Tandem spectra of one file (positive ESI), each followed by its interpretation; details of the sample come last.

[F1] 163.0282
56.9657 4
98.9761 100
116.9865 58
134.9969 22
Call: Reads as inorganic or metal-containing ion. RT = 903 s

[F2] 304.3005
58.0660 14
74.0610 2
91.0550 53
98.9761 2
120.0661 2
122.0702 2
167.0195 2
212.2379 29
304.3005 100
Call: Likely Benzododecinium, CCCCCCCCCCCC[N+](C)(C)Cc1ccccc1 or a close isomer (C21H38N, [M]+). Likely class: Benzene and substituted derivatives. RT = 903 s.
Possible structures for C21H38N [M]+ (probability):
- 86% Benzododecinium, CCCCCCCCCCCC[N+](C)(C)Cc1ccccc1
- 14% something else
Annotated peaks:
- m/z 58.0660 C3H8N+
- m/z 91.0550 C7H7+
- m/z 212.2379 C14H30N+ (loss of C7H8)
- m/z 304.3005 precursor

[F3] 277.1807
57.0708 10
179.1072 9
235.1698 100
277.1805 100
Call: [M+H]+ of C17H24O3; a weak lead is (2,6-ditert-butyl-4-formylphenyl) acetate, CC(=O)Oc1c(C(C)(C)C)cc(C=O)cc1C(C)(C)C or something close to it. RT = 903 s.
Possible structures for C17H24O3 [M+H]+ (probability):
- 35% (2,6-ditert-butyl-4-formylphenyl) acetate, CC(=O)Oc1c(C(C)(C)C)cc(C=O)cc1C(C)(C)C
- 5% (2,4-ditert-butyl-6-formylphenyl) acetate, CC(=O)Oc1c(C=O)cc(C(C)(C)C)cc1C(C)(C)C
- 3% (3,6-ditert-butyl-2-formylphenyl) acetate, CC(=O)Oc1c(C(C)(C)C)ccc(C(C)(C)C)c1C=O
- 3% CC(=O)OC=C1C=C(C(C)(C)C)C(=O)C(C(C)(C)C)=C1
- 54% something else
Annotated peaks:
- m/z 57.0708 C4H9+
- m/z 179.1072 C11H15O2+ (loss of C6H10O)
- m/z 235.1698 C15H23O2+ (loss of C2H2O)
- m/z 277.1805 precursor

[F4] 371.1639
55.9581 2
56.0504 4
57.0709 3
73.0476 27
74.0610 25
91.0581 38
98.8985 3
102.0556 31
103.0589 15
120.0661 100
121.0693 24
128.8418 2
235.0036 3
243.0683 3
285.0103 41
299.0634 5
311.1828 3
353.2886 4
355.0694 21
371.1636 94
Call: Reads as siloxane background ion. A better scan would help confirm this. RT = 906 s

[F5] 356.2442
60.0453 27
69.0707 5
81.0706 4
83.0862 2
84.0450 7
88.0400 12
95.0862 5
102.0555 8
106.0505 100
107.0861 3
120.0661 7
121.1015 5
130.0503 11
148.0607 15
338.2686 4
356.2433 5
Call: A weak lead: FA 14:1 amide of glutamic acid, C19H33NO5, [M+H]+. RT = 907 s.
Annotated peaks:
- m/z 60.0453 C2H6NO+
- m/z 69.0707 C5H9+
- m/z 81.0706 C6H9+
- m/z 84.0450 C4H6NO+
- m/z 88.0400 C3H6NO2+
- m/z 95.0862 C7H11+
- m/z 102.0555 C4H8NO2+
- m/z 106.0505 C3H8NO3+
- m/z 120.0661 C4H10NO3+
- m/z 121.1015 C9H13+
- m/z 130.0503 C5H8NO3+
- m/z 148.0607 C5H10NO4+
- m/z 356.2433 precursor

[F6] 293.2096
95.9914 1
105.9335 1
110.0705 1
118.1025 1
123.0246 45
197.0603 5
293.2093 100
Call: Composition C16H30NaO3+; not identified further. This ion alone may not settle the call. RT = 908 s

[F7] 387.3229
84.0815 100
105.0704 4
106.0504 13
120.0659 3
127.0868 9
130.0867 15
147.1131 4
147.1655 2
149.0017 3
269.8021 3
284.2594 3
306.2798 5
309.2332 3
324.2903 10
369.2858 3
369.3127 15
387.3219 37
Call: Likely 3-hydroxyhexadecanoyl ornithine, CCCCCCCCCCCCCC(O)CC(=O)NC(CCCN)C(=O)O or a close isomer (C21H42N2O4, [M+H]+). Likely class: Carboxylic acids and derivatives. RT = 908 s.
Annotated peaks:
- m/z 84.0815 C5H10N+
- m/z 105.0704 C8H9+
- m/z 106.0504 C3H8NO3+
- m/z 127.0868 C6H11N2O+
- m/z 130.0867 C6H12NO2+
- m/z 147.1131 C6H15N2O2+
- m/z 306.2798 C20H36NO+ (loss of CH7NO3)
- m/z 324.2903 C20H38NO2+ (loss of CH5NO2)
- m/z 369.3127 C21H41N2O3+ (loss of H2O)
- m/z 387.3219 precursor

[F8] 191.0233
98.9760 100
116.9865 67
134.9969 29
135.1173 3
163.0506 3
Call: Reads as calcium adduct ion (CaC5H11O5+). RT = 909 s

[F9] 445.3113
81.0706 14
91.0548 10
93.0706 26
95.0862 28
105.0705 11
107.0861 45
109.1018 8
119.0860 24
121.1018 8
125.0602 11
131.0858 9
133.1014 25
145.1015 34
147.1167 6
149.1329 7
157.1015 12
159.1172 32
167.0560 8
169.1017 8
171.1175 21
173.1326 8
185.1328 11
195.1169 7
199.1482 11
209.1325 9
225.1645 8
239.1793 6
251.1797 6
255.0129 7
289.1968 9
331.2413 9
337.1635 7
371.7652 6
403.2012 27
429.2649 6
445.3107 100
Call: Best ion formula, uncertain: C31H41O2+. RT = 912 s.
Annotated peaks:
- m/z 81.0706 C6H9+
- m/z 91.0548 C7H7+
- m/z 93.0706 C7H9+
- m/z 95.0862 C7H11+
- m/z 105.0705 C8H9+
- m/z 107.0861 C8H11+
- m/z 109.1018 C8H13+
- m/z 119.0860 C9H11+
- m/z 121.1018 C9H13+
- m/z 125.0602 C7H9O2+
- m/z 131.0858 C10H11+
- m/z 133.1014 C10H13+
- m/z 145.1015 C11H13+
- m/z 147.1167 C11H15+
- m/z 149.1329 C11H17+
- m/z 157.1015 C12H13+
- m/z 159.1172 C12H15+
- m/z 169.1017 C13H13+
- m/z 171.1175 C13H15+
- m/z 173.1326 C13H17+
- m/z 185.1328 C14H17+
- m/z 195.1169 C15H15+
- m/z 199.1482 C15H19+
- m/z 209.1325 C16H17+
- m/z 225.1645 C17H21+
- m/z 251.1797 C19H23+
- m/z 289.1968 C22H25+
- m/z 445.3107 precursor

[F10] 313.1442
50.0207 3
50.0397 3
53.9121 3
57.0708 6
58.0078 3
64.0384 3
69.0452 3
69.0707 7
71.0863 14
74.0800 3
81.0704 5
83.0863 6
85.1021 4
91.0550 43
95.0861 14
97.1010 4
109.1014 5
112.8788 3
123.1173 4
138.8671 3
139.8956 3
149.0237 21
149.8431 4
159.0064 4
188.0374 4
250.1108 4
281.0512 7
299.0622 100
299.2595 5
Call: C19H21O4+; most likely C19H20O4 as [M+H]+. No structure assigned. RT = 914 s

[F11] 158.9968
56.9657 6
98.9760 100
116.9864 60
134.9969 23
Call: Reads as inorganic or metal-containing ion. RT = 916 s

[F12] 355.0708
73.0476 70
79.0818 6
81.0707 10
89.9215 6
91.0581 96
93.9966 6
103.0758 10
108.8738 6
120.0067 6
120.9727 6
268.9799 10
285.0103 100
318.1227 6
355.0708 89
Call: Reads as siloxane background ion. RT = 919 s

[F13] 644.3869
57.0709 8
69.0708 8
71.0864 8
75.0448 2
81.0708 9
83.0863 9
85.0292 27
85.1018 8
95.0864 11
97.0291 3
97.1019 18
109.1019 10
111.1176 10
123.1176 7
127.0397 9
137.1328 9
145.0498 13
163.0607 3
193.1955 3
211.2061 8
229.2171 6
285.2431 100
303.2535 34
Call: Best ion formula, uncertain: C29H58NO14+. RT = 922 s.
Annotated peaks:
- m/z 57.0709 C4H9+
- m/z 69.0708 C5H9+
- m/z 71.0864 C5H11+
- m/z 81.0708 C6H9+
- m/z 83.0863 C6H11+
- m/z 85.0292 C4H5O2+
- m/z 85.1018 C6H13+
- m/z 95.0864 C7H11+
- m/z 97.1019 C7H13+
- m/z 109.1019 C8H13+
- m/z 111.1176 C8H15+
- m/z 123.1176 C9H15+
- m/z 127.0397 C6H7O3+
- m/z 137.1328 C10H17+
- m/z 145.0498 C6H9O4+
- m/z 211.2061 C14H27O+
- m/z 229.2171 C14H29O2+
- m/z 285.2431 C17H33O3+
- m/z 303.2535 C17H35O4+

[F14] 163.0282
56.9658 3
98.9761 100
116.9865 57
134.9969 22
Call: Reads as inorganic or metal-containing ion. RT = 924 s

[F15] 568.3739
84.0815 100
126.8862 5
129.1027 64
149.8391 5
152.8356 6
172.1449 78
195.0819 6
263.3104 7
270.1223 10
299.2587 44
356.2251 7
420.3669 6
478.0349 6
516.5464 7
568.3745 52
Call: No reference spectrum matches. No formula scored well. Fragments with one fitting formula: 172.1449 C8H18N3O+, 129.1027 C6H13N2O+, 84.0815 C5H10N+. Commonly read as 84.0815 (lysine or pipecolate immonium), though other structures fit. RT = 926 s

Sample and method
Organism: Bacillus amyloliquefaciens
Acquired on: Q Exactive
Preparation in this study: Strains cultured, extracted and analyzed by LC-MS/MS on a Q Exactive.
Strain: GZYCT-4
Data set: Tiny Earth JGI strains Batch 1
Repository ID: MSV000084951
